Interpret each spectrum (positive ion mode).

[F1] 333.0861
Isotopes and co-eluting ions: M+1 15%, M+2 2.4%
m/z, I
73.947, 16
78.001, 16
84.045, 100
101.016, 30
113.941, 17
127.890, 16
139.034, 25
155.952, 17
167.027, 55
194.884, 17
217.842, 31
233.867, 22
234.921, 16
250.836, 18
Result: No annotation. Observed at 73 s. Collision energy 15.

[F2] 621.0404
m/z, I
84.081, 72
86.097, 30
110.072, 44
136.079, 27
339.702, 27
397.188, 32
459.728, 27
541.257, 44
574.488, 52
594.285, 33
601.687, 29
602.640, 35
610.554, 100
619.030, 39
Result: No confident match or formula. The spectrum may be mixed. Observed at 355 s. Collision energy 15.

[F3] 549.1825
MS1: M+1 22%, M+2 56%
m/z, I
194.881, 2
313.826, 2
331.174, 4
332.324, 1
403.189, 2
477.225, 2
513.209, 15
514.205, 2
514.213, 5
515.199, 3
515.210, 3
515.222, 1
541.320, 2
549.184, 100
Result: Neutral losses: H2S to 515.199, HCl to 513.209. Observed at 254 s. Collision energy 15.

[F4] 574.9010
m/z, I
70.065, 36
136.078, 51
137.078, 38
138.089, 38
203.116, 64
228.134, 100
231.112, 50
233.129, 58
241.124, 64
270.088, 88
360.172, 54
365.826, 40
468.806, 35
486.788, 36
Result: Unassigned. The spectrum may be mixed. Observed at 247 s. Collision energy 15.

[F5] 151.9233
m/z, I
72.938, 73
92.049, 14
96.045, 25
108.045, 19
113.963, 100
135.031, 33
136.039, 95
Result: Likely inorganic or metal-containing ion. (p = 0.80) The spectrum may be mixed. Observed at 89 s. Collision energy 15.

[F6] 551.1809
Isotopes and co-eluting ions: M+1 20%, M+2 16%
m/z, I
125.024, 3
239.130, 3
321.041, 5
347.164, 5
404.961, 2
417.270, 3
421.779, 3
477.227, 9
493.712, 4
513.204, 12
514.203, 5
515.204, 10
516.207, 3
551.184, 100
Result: Neutral losses: HCl to 515.204. Observed at 258 s. Collision energy 15.

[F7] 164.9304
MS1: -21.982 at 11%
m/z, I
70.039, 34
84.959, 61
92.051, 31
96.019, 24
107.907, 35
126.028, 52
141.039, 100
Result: Unassigned. Observed at 57 s. Collision energy 15.

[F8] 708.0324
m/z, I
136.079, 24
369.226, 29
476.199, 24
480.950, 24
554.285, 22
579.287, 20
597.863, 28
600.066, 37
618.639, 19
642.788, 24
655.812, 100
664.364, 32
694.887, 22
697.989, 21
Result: No confident match or formula. The spectrum may be mixed. Observed at 351 s. Collision energy 15.

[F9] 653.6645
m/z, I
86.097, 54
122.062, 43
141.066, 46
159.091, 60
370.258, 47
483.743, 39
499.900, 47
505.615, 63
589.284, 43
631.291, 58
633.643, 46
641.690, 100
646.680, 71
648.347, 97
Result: No confident match or formula. The spectrum may be mixed. Observed at 165 s. Collision energy 15.

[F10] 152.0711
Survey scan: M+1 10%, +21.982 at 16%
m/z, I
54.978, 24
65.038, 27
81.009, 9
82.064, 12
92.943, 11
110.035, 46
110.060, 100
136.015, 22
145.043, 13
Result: C8H10NO2+; most likely C8H9NO2 as [M+H]+. No structure assigned. (p = 0.76). Observed at 108 s. Collision energy 15.
Possible structures for C8H9NO2 [M+H]+ (probability): Acetaminophen, CC(=O)Nc1ccc(O)cc1, p=27%; N-[(E)-2-(furan-3-yl)ethenyl]acetamide, CC(=O)NC=Cc1ccoc1, p=4%; 3-Acetamidophenol, CC(=O)Nc1cccc(O)c1, p=3%; none of these, p=66%
Assigned peaks: 110.060 C6H8NO+ (loss of C2H2O); 110.035 C6H6O2+•; 65.038 C5H5+ (loss of C3H5NO2)

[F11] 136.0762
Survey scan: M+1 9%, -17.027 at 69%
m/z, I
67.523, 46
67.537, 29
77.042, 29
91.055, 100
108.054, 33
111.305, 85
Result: Ion formula probably C8H10NO+. Much of the strong signal is not assigned to this ion. Observed at 64 s. Collision energy 15.

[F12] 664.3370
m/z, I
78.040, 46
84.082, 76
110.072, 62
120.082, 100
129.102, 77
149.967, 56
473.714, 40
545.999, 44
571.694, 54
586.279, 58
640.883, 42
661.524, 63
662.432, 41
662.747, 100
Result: No confident match or formula. The spectrum may be mixed. Observed at 353 s. Collision energy 15.

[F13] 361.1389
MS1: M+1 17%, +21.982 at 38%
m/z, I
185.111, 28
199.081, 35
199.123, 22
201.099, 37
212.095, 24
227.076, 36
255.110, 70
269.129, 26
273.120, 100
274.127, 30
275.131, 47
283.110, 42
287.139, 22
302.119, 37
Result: Composition C18H21N2O6+; not identified further. This scan alone may not settle the call. Observed at 255 s. Collision energy 15.

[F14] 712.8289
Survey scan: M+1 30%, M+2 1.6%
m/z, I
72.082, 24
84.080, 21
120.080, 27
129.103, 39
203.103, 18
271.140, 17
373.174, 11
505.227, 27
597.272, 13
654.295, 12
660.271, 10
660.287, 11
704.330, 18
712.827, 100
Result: No confident match or formula. Observed at 136 s. Collision energy 15.

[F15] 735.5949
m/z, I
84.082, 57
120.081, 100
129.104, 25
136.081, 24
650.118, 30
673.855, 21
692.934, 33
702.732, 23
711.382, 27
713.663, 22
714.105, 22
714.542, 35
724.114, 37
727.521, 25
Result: No annotation. The spectrum may be mixed. Observed at 363 s. Collision energy 15.

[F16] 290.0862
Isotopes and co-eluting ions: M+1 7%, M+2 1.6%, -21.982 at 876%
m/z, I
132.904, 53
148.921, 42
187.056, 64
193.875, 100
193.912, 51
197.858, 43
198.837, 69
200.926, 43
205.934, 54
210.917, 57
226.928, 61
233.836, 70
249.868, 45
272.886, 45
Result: Ion formula probably C10H13N5NaO4+. Another ion of the same compound would help confirm this. Much of the strong signal is not assigned to this ion. Observed at 102 s. Collision energy 15.

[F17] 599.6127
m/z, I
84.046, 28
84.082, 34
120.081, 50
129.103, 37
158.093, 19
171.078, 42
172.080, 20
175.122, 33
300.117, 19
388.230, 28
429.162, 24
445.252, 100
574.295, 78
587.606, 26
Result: Unknown. The spectrum may be mixed. Observed at 128 s. Collision energy 15.

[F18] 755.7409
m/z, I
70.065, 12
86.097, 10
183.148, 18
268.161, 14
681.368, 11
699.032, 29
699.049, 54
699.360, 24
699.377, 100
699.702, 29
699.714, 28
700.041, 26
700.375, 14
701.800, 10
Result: Unknown. The spectrum may be mixed. Observed at 341 s. Collision energy 15.

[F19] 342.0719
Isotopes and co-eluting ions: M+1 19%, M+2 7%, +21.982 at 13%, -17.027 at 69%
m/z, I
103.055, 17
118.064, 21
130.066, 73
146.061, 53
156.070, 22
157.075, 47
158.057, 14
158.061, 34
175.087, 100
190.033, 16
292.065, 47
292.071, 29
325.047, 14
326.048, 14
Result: C17H16N3OS2+; most likely C17H15N3OS2 as [M+H]+. No structure assigned. Likely class: Benzothiazoles. (p = 0.88). Observed at 231 s. Collision energy 15.
Assigned peaks: 325.047 C17H13N2OS2+ (loss of NH3); 190.033 C10H8NOS+ (loss of C7H8N2S); 175.087 C10H11N2O+ (loss of C7H5NS2); 158.061 C10H8NO+ (loss of C7H8N2S2); 157.075 C10H9N2+ (loss of C7H7NOS2); 146.061 C9H8NO+ (loss of C8H8N2S2); 130.066 C9H8N+; 103.055 C8H7+

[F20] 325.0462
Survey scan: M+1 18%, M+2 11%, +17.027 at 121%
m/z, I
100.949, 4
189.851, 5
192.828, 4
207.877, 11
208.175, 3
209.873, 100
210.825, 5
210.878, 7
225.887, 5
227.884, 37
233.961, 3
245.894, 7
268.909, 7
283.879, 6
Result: Ion formula probably C17H13N2OS2+. Another ion of the same compound would help confirm this. Much of the strong signal is not assigned to this ion. Observed at 234 s. Collision energy 15.

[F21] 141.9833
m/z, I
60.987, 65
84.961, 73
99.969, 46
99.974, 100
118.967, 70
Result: Likely inorganic or metal-containing ion. This scan alone may not settle the call. (p = 0.70) The spectrum may be mixed. Observed at 243 s. Collision energy 15.

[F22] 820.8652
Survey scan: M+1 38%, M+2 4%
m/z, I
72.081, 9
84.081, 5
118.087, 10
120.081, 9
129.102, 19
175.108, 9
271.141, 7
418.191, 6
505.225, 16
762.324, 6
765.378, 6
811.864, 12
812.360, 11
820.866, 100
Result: Unassigned. Observed at 140 s. Collision energy 15.

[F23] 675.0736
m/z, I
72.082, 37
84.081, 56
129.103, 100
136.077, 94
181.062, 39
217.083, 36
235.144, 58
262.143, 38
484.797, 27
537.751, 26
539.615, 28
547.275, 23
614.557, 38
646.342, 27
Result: Formula candidates: C17H28N2O24P+, score 0.12. The spectrum may be mixed. Observed at 357 s. Collision energy 15.

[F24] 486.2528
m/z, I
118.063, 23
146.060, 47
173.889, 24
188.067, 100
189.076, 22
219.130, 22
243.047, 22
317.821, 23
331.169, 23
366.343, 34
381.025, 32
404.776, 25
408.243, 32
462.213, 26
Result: No confident match or formula. The spectrum may be mixed. Observed at 125 s. Collision energy 15.

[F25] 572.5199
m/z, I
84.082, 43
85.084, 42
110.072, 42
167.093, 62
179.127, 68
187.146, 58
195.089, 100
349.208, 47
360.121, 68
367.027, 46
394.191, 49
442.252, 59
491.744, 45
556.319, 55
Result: No confident match or formula. The spectrum may be mixed. Observed at 351 s. Collision energy 15.

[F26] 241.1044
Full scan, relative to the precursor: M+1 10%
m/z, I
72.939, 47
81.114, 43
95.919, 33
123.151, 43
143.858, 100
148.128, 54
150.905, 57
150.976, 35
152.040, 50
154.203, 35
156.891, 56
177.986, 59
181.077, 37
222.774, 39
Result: Unassigned. Observed at 205 s. Collision energy 15.

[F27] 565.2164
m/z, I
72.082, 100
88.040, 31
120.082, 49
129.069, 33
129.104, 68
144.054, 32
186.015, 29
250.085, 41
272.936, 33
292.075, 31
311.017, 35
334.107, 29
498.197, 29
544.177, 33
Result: Unknown. The spectrum may be mixed. Observed at 141 s. Collision energy 15.

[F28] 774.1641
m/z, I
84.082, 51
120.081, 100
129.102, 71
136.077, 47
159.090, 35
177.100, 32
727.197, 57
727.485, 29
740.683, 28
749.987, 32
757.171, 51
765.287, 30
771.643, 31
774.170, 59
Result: No confident match or formula. The spectrum may be mixed. Observed at 366 s. Collision energy 15.

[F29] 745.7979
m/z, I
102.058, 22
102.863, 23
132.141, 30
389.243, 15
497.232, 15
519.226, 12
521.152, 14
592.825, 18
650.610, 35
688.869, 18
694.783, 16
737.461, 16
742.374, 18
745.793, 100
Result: Unassigned. The spectrum may be mixed. Observed at 345 s. Collision energy 15.

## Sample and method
Mass spectrometer: Waters SYNAPT G2-S
